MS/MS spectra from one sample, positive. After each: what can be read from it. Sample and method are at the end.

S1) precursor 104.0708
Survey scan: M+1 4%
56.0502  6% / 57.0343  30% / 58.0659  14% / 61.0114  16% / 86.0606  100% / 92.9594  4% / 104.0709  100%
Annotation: [M+H]+ of C4H9NO2; best candidate, uncertain: 3-aminoisobutanoic acid, CC(CN)C(=O)O. Elutes at 7.8 min. Energy setting: 35.
Chance of each structure for C4H9NO2 [M+H]+: 3-aminoisobutanoic acid, CC(CN)C(=O)O 0.60; something else 0.40
Peak formulas, by exact mass: 104.0709 C4H10NO2+ (precursor); 86.0606 C4H8NO+ loss of H2O; 58.0659 C3H8N+ loss of CH2O2; 57.0343 C3H5O+ loss of CH5NO; 56.0502 C3H6N+ loss of CH4O2

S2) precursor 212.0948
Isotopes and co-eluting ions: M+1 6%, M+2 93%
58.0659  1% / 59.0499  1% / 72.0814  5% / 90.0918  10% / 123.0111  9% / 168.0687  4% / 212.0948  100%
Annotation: Ion formula C7H18NO4S+; adduct and structure open. Class: Organic sulfonic acids and derivatives. Elutes at 7.8 min. Energy setting: 35.
Chance of each structure for C7H17NO4S [M+H]+: C[N+](C)(CCO)CCCS(=O)(=O)[O-] 0.30; something else 0.70
Peak formulas, by exact mass: 212.0948 C7H18NO4S+ (precursor); 168.0687 C5H14NO3S+ loss of C2H4O; 123.0111 C3H7O3S+ loss of C4H11NO; 90.0918 C4H12NO+; 72.0814 C4H10N+; 59.0499 C3H7O+; 58.0659 C3H8N+

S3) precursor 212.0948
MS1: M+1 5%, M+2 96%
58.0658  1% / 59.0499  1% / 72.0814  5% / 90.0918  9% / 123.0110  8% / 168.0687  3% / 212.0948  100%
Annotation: Ion formula C7H18NO4S+; adduct and structure open. Class: Organic sulfonic acids and derivatives. Elutes at 8.0 min. Energy setting: 35.
Chance of each structure for C7H17NO4S [M+H]+: C[N+](C)(CCO)CCCS(=O)(=O)[O-] 0.30; something else 0.70
Peak formulas, by exact mass: 212.0948 C7H18NO4S+ (precursor); 168.0687 C5H14NO3S+ loss of C2H4O; 123.0110 C3H7O3S+ loss of C4H11NO; 90.0918 C4H12NO+; 72.0814 C4H10N+; 59.0499 C3H7O+; 58.0658 C3H8N+

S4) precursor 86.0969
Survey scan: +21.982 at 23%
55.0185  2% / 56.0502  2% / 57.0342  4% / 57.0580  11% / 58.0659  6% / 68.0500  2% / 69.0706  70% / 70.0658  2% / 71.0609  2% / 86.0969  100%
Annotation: Likely formula C5H11N ([M+H]+, ion C5H12N+). Elutes at 8.0 min. Energy setting: 35.
Peak formulas, by exact mass: 86.0969 C5H12N+ (precursor); 69.0706 C5H9+ loss of NH3; 58.0659 C3H8N+ loss of C2H4

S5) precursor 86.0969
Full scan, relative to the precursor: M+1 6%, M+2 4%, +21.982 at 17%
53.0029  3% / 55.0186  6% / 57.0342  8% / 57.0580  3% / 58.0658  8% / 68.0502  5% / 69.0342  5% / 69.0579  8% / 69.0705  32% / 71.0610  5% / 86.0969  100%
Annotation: Likely formula C5H11N ([M+H]+, ion C5H12N+). Elutes at 7.6 min. Energy setting: 35.
Chance of each structure for C5H11N [M+H]+: Piperidine, C1CCNCC1 0.32; Cyclopentylamine, NC1CCCC1 0.04; something else 0.64
Peak formulas, by exact mass: 86.0969 C5H12N+ (precursor); 69.0705 C5H9+ loss of NH3; 58.0658 C3H8N+ loss of C2H4

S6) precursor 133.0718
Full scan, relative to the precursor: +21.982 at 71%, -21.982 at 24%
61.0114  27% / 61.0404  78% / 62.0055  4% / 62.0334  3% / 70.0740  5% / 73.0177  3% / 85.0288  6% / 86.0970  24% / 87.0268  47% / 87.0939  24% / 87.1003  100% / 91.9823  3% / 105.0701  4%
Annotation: Ion formula C3H9N4O2+; adduct and structure open. Some main peaks are unassigned, so the spectrum may be mixed. Elutes at 7.8 min. Energy setting: 35.

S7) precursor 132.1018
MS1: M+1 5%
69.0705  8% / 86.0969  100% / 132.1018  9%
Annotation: [M+H]+ of C6H13NO2; a weak lead is Isoleucine, CCC(C)C(N)C(=O)O or something close to it. Class: Carboxylic acids and derivatives. Elutes at 8.0 min. Energy setting: 35.
Chance of each structure for C6H13NO2 [M+H]+: Isoleucine, CCC(C)C(N)C(=O)O 0.53; Leucine, CC(C)CC(N)C(=O)O 0.09; Norleucine, CCCCC(N)C(=O)O 0.03; something else 0.35
Peak formulas, by exact mass: 132.1018 C6H14NO2+ (precursor); 86.0969 C5H12N+ loss of CH2O2; 69.0705 C5H9+ loss of CH5NO2

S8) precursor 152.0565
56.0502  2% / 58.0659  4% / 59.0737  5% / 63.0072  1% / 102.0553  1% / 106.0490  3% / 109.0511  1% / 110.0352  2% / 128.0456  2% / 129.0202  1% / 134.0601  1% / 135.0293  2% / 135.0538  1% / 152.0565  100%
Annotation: Precursor loses NH3 to 135.0293, HNCO to 109.0511. Fragments with one fitting formula: 110.0352 C4H4N3O+, 109.0511 C4H5N4+, 102.0553 C4H8NO2+. Formula: undetermined. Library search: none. Elutes at 7.9 min. Energy setting: 35.

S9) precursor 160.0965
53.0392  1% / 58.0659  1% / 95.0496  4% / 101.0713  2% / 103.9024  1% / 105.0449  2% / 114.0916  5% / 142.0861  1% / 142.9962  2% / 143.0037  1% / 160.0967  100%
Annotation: Likely formula C7H13NO3 ([M+H]+, ion C7H14NO3+). Class: Carboxylic acids and derivatives. Elutes at 8.1 min. Energy setting: 35.
Peak formulas, by exact mass: 160.0967 C7H14NO3+ (precursor); 142.0861 C7H12NO2+ loss of H2O; 114.0916 C6H12NO+ loss of CH2O2; 95.0496 C6H7O+ loss of CH7NO2; 58.0659 C3H8N+; 53.0392 C4H5+

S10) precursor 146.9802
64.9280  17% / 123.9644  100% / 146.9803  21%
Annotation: Reads as inorganic or metal-containing ion. This scan alone may not settle the call. Elutes at 7.9 min. Energy setting: 35.

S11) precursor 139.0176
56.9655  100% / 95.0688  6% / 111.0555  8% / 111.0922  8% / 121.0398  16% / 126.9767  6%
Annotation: Probably not a sample metabolite as such: calcium adduct ion, CaC4H7N2O+. This scan alone may not settle the call. Elutes at 7.8 min. Energy setting: 35.

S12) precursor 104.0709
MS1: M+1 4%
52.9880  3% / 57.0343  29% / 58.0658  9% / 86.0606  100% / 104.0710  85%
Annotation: [M+H]+ of C4H9NO2, probably 3-aminoisobutanoic acid, CC(CN)C(=O)O. Elutes at 7.6 min. Energy setting: 35.
Chance of each structure for C4H9NO2 [M+H]+: 3-aminoisobutanoic acid, CC(CN)C(=O)O 0.80; something else 0.20
Peak formulas, by exact mass: 104.0710 C4H10NO2+ (precursor); 86.0606 C4H8NO+ loss of H2O; 58.0658 C3H8N+ loss of CH2O2; 57.0343 C3H5O+ loss of CH5NO

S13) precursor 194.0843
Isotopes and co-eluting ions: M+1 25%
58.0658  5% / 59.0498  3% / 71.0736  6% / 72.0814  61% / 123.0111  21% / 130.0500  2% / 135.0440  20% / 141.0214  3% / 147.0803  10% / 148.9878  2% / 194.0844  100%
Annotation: Fragments with one fitting formula: 72.0814 C4H10N+. Formula: undetermined. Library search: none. Elutes at 7.8 min. Energy setting: 35.

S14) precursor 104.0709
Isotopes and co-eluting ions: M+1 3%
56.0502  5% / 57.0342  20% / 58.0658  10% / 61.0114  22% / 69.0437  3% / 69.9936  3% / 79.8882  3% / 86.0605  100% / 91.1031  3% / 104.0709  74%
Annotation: [M+H]+ of C4H9NO2; best candidate, uncertain: 3-aminoisobutanoic acid, CC(CN)C(=O)O. Elutes at 8.0 min. Energy setting: 35.
Chance of each structure for C4H9NO2 [M+H]+: 3-aminoisobutanoic acid, CC(CN)C(=O)O 0.60; something else 0.40
Peak formulas, by exact mass: 104.0709 C4H10NO2+ (precursor); 86.0605 C4H8NO+ loss of H2O; 58.0658 C3H8N+ loss of CH2O2; 57.0342 C3H5O+ loss of CH5NO; 56.0502 C3H6N+ loss of CH4O2

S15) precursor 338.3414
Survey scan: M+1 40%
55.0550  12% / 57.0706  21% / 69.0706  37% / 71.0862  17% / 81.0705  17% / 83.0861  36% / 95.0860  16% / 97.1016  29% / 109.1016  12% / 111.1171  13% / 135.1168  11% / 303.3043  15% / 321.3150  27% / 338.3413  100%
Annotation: Likely formula C22H43NO ([M+H]+, ion C22H44NO+). Class: Fatty Acyls. Elutes at 7.7 min. Energy setting: 35.
Peak formulas, by exact mass: 338.3413 C22H44NO+ (precursor); 321.3150 C22H41O+ loss of NH3; 303.3043 C22H39+ loss of H2O + NH3; 135.1168 C10H15+; 111.1171 C8H15+; 109.1016 C8H13+; 97.1016 C7H13+; 95.0860 C7H11+; 83.0861 C6H11+; 81.0705 C6H9+; 71.0862 C5H11+; 69.0706 C5H9+; 57.0706 C4H9+; 55.0550 C4H7+

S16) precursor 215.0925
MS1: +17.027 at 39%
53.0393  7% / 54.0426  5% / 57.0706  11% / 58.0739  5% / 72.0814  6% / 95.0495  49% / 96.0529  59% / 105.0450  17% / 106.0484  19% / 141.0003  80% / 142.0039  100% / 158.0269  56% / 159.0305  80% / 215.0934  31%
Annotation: Precursor loses C4H8 to 159.0305. Fragments with one fitting formula: 105.0450 C6H5N2+, 95.0495 C6H7O+, 72.0814 C4H10N+. Formula: undetermined. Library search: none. Elutes at 8.0 min. Energy setting: 35.

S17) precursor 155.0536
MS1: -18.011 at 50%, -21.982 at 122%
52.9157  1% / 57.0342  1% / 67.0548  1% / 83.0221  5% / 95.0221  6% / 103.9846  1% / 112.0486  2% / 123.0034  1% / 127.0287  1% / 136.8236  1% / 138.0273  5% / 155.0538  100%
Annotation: [M+Na]+ of C3H8N4O2, probably methylenediurea, NC(=O)NCNC(N)=O. Class: Organic carbonic acids and derivatives. Elutes at 7.8 min. Energy setting: 35.
Chance of each structure for C3H8N4O2 [M+Na]+: methylenediurea, NC(=O)NCNC(N)=O 0.74; something else 0.26
Peak formulas, by exact mass: 155.0538 C3H8N4NaO2+ (precursor); 138.0273 C3H5N3NaO2+ loss of NH3; 95.0221 C2H4N2NaO+ loss of CH4N2O

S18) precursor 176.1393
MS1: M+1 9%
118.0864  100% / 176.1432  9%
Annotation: Ion formula C7H18N3O2+; adduct and structure open. This scan alone may not settle the call. Elutes at 7.7 min. Energy setting: 35.
Peak formulas, by exact mass: 118.0864 C5H12NO2+ loss of C2H6N2

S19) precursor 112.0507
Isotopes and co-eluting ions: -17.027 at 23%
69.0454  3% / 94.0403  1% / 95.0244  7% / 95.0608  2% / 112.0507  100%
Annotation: [M+H]+ of C4H5N3O, probably Cytosine, N=c1ccnc(O)[nH]1. Class: Diazines. Elutes at 7.7 min. Energy setting: 35.
Chance of each structure for C4H5N3O [M+H]+: Cytosine, N=c1ccnc(O)[nH]1 0.76; something else 0.24
Peak formulas, by exact mass: 112.0507 C4H6N3O+ (precursor); 95.0244 C4H3N2O+ loss of NH3; 94.0403 C4H4N3+ loss of H2O; 69.0454 C3H5N2+ loss of HNCO

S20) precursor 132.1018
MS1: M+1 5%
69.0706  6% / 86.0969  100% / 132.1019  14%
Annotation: [M+H]+ of C6H13NO2; a weak lead is Isoleucine, CCC(C)C(N)C(=O)O or something close to it. Class: Carboxylic acids and derivatives. Elutes at 7.8 min. Energy setting: 35.
Chance of each structure for C6H13NO2 [M+H]+: Isoleucine, CCC(C)C(N)C(=O)O 0.53; Leucine, CC(C)CC(N)C(=O)O 0.09; Norleucine, CCCCC(N)C(=O)O 0.03; something else 0.35
Peak formulas, by exact mass: 132.1019 C6H14NO2+ (precursor); 86.0969 C5H12N+ loss of CH2O2; 69.0706 C5H9+ loss of CH5NO2

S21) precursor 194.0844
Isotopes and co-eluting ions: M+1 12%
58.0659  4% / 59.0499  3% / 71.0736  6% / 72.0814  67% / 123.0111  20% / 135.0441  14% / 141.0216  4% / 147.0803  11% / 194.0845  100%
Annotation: Best ion formula, uncertain: C7H16NO3S+. Elutes at 7.6 min. Energy setting: 35.
Peak formulas, by exact mass: 194.0845 C7H16NO3S+ (precursor); 123.0111 C3H7O3S+ loss of C4H9N; 72.0814 C4H10N+; 58.0659 C3H8N+

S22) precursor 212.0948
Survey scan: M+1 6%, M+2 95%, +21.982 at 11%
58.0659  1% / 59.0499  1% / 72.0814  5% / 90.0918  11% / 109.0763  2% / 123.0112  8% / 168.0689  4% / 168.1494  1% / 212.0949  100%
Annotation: Ion formula C7H18NO4S+; adduct and structure open. Class: Organic sulfonic acids and derivatives. Elutes at 7.6 min. Energy setting: 35.
Chance of each structure for C7H17NO4S [M+H]+: C[N+](C)(CCO)CCCS(=O)(=O)[O-] 0.30; something else 0.70
Peak formulas, by exact mass: 212.0949 C7H18NO4S+ (precursor); 168.0689 C5H14NO3S+ loss of C2H4O; 123.0112 C3H7O3S+ loss of C4H11NO; 90.0918 C4H12NO+; 72.0814 C4H10N+; 59.0499 C3H7O+; 58.0659 C3H8N+

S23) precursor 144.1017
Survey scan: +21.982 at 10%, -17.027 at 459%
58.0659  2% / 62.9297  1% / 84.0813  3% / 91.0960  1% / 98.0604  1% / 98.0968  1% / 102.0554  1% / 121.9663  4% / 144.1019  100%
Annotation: Ion formula C7H14NO2+; adduct and structure open. Elutes at 7.7 min. Energy setting: 35.
Peak formulas, by exact mass: 144.1019 C7H14NO2+ (precursor); 102.0554 C4H8NO2+ loss of C3H6; 98.0968 C6H12N+ loss of CH2O2; 98.0604 C5H8NO+ loss of C2H6O; 84.0813 C5H10N+ loss of C2H4O2; 58.0659 C3H8N+ loss of C4H6O2

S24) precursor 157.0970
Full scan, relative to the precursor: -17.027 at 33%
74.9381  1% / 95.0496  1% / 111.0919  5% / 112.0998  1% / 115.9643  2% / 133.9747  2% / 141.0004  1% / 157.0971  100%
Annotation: Likely formula C7H12N2O2 ([M+H]+, ion C7H13N2O2+). Elutes at 7.7 min. Energy setting: 35.
Chance of each structure for C7H12N2O2 [M+H]+: 4-Homoectoine, CC1=NCCCC(C(=O)O)N1 0.06; 2-ethyl-1,4,5,6-tetrahydropyrimidine-6-carboxylic acid, CCC1=NCCC(C(=O)O)N1 0.05; 2-(3,4-dihydro-2H-pyrrol-5-ylamino)propanoic acid, CC(NC1=NCCC1)C(=O)O 0.04; something else 0.85
Peak formulas, by exact mass: 157.0971 C7H13N2O2+ (precursor); 111.0919 C6H11N2+ loss of CH2O2; 95.0496 C6H7O+ loss of CH6N2O

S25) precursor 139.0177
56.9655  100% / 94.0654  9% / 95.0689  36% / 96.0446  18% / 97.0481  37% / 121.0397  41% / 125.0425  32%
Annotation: Probably not a sample metabolite as such: calcium adduct ion, CaC4H7N2O+. This scan alone may not settle the call. Elutes at 8.0 min. Energy setting: 35.

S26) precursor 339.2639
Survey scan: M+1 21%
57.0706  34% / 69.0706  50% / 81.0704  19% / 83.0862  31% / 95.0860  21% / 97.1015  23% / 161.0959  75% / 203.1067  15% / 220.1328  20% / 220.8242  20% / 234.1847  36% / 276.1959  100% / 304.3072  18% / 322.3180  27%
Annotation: Fragments with one fitting formula: 161.0959 C11H13O+, 97.1015 C7H13+, 95.0860 C7H11+, 83.0862 C6H11+, 81.0704 C6H9+. Formula: undetermined. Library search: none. Elutes at 7.6 min. Energy setting: 35.

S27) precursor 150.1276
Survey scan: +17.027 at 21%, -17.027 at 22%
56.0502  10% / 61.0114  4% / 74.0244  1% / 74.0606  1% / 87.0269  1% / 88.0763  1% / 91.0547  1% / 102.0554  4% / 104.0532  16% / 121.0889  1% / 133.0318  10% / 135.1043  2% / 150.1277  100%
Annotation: Best ion formula, uncertain: C10H16N+. Elutes at 7.8 min. Energy setting: 35.

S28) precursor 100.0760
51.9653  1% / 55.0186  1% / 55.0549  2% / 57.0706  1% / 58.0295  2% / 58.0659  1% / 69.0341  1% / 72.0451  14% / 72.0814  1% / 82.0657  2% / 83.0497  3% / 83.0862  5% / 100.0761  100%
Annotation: Likely formula C5H9NO ([M+H]+, ion C5H10NO+). Elutes at 7.7 min. Energy setting: 35.
Chance of each structure for C5H9NO [M+H]+: Butyl isocyanate, CCCCN=C=O 0.17; 4-ethylazetidin-2-one, CCC1CC(=O)N1 0.07; something else 0.76
Peak formulas, by exact mass: 100.0761 C5H10NO+ (precursor); 83.0497 C5H7O+ loss of NH3; 82.0657 C5H8N+ loss of H2O; 72.0814 C4H10N+ loss of CO; 72.0451 C3H6NO+ loss of C2H4; 69.0341 C4H5O+ loss of CH5N; 58.0659 C3H8N+ loss of C2H2O; 58.0295 C2H4NO+ loss of C3H6; 57.0706 C4H9+ loss of HNCO; 55.0549 C4H7+ loss of CH3NO; 55.0186 C3H3O+ loss of C2H7N

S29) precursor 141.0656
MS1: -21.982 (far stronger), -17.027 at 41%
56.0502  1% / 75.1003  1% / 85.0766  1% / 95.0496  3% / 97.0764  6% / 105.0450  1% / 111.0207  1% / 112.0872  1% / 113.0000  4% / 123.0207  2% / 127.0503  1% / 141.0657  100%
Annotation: Likely formula C6H8N2O2 ([M+H]+, ion C6H9N2O2+). Elutes at 7.8 min. Energy setting: 35.

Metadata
MS platform: Q Exactive
This injection: method: HILIC positive mode DDA; treatment: 13C7,15N-labelled homarine; latitude and longitude as deposited: 48.15 N, 123.01 W; dose: 90 nM; material: marine particulate matter on filter; time: 96 hours; setting: Puget Sound seawater, 8 m depth, summer
Study: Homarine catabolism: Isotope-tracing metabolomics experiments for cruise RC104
